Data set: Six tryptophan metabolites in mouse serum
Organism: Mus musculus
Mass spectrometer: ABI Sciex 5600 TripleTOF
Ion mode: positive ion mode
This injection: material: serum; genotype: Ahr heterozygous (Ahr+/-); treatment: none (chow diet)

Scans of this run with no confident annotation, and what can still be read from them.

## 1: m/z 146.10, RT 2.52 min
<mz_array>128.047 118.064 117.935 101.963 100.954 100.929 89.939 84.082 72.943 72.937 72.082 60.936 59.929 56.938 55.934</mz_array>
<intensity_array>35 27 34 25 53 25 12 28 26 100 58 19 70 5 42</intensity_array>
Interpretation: Likely inorganic or metal-containing ion. A better scan would help confirm this. (p = 0.78)

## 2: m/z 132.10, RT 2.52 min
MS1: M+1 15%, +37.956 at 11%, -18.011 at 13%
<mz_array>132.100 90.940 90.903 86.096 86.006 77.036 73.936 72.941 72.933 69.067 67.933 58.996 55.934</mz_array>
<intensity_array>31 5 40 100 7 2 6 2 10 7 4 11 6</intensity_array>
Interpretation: Low-mass fragments fit 86.096 C5H12N+.

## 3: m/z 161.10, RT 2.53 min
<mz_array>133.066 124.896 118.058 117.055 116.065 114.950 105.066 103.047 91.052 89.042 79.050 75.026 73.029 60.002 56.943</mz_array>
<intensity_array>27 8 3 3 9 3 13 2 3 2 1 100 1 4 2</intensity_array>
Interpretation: Likely inorganic or metal-containing ion. A better scan would help confirm this. (p = 0.78)

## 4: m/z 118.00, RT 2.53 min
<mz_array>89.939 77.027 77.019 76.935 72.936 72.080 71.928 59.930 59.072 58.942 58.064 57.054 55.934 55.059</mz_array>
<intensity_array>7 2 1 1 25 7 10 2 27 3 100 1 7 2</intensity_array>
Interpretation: Likely inorganic or metal-containing ion. (p = 0.80)

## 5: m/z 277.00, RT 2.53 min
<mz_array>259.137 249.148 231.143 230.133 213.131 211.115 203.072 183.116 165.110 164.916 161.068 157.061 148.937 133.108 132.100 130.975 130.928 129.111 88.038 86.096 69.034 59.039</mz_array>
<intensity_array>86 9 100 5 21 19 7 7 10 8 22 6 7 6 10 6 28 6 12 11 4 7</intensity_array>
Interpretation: Likely inorganic or metal-containing ion. A better scan would help confirm this. (p = 0.78)

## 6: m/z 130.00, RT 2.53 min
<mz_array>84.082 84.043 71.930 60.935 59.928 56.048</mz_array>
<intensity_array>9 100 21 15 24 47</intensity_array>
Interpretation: Likely inorganic or metal-containing ion. A better scan would help confirm this. (p = 0.78)

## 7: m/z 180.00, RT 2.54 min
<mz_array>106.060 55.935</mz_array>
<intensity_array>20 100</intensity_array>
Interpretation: Likely inorganic or metal-containing ion. A better scan would help confirm this. (p = 0.78)

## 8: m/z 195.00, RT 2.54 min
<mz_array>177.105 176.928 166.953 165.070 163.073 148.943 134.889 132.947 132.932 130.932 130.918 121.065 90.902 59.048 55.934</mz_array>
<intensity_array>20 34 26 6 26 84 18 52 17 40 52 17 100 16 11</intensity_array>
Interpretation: Likely inorganic or metal-containing ion. (p = 0.80)

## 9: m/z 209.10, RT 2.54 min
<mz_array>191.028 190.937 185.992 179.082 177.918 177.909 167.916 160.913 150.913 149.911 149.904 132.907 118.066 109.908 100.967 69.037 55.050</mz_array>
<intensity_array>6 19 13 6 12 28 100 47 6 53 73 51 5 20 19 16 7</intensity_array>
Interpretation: Likely inorganic or metal-containing ion. (p = 0.80)

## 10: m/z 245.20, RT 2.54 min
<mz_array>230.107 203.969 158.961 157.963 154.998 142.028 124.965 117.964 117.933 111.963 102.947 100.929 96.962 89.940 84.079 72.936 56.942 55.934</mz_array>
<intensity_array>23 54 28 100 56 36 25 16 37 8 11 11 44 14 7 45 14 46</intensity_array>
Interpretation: Likely inorganic or metal-containing ion. A better scan would help confirm this. (p = 0.78)

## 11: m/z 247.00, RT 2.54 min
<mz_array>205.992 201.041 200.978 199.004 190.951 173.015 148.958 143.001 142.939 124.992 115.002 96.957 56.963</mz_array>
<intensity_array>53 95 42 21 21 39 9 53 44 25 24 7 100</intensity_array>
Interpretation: Likely inorganic or metal-containing ion. A better scan would help confirm this. (p = 0.78)

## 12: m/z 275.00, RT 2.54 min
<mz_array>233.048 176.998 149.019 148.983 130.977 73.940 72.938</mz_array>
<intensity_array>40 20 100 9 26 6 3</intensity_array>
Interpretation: Likely inorganic or metal-containing ion. A better scan would help confirm this. (p = 0.78)

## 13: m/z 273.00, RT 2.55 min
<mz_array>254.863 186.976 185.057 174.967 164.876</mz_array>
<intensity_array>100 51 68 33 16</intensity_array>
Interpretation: Likely inorganic or metal-containing ion. A better scan would help confirm this. (p = 0.78)

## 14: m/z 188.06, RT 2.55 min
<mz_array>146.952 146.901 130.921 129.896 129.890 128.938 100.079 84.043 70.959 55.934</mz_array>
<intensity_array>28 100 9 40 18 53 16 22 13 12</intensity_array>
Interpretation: Likely inorganic or metal-containing ion. A better scan would help confirm this. (p = 0.78) The spectrum may be mixed.

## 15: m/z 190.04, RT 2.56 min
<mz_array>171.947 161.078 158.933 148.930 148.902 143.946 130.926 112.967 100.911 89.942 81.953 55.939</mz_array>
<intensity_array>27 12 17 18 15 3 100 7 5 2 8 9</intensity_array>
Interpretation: Likely inorganic or metal-containing ion. A better scan would help confirm this. (p = 0.78)

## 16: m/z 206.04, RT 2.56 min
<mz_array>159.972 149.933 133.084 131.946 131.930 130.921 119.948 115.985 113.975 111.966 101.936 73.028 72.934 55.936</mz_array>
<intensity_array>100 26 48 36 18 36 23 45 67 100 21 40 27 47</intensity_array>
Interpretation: Likely inorganic or metal-containing ion. A better scan would help confirm this. (p = 0.78)

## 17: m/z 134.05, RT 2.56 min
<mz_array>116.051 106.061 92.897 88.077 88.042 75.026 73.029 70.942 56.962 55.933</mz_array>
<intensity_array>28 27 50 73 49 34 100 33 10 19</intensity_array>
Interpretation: Likely inorganic or metal-containing ion. A better scan would help confirm this. (p = 0.78)

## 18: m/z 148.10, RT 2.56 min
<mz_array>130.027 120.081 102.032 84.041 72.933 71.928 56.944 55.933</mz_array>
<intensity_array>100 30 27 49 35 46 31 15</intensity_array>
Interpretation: Likely inorganic or metal-containing ion. A better scan would help confirm this. (p = 0.78) The spectrum may be mixed.

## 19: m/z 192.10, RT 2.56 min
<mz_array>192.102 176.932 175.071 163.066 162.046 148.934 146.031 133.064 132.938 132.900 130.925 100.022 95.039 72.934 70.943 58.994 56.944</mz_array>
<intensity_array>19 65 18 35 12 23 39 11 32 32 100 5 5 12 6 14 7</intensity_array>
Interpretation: Likely inorganic or metal-containing ion. A better scan would help confirm this. (p = 0.78)

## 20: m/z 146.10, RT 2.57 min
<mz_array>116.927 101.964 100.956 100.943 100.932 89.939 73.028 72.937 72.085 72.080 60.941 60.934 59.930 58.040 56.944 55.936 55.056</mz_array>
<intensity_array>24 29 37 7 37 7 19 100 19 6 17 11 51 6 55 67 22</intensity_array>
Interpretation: Likely inorganic or metal-containing ion. (p = 0.80)

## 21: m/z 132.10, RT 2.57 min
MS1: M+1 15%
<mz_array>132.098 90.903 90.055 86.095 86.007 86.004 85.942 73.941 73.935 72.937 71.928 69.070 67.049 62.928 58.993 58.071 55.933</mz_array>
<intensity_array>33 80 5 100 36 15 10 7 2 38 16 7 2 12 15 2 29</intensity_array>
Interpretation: Unknown.

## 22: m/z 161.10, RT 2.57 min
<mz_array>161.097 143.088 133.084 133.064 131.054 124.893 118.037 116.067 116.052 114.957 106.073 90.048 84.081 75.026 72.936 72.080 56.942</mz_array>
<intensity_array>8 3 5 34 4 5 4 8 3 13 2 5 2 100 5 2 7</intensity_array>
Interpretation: Likely inorganic or metal-containing ion. A better scan would help confirm this. (p = 0.78)
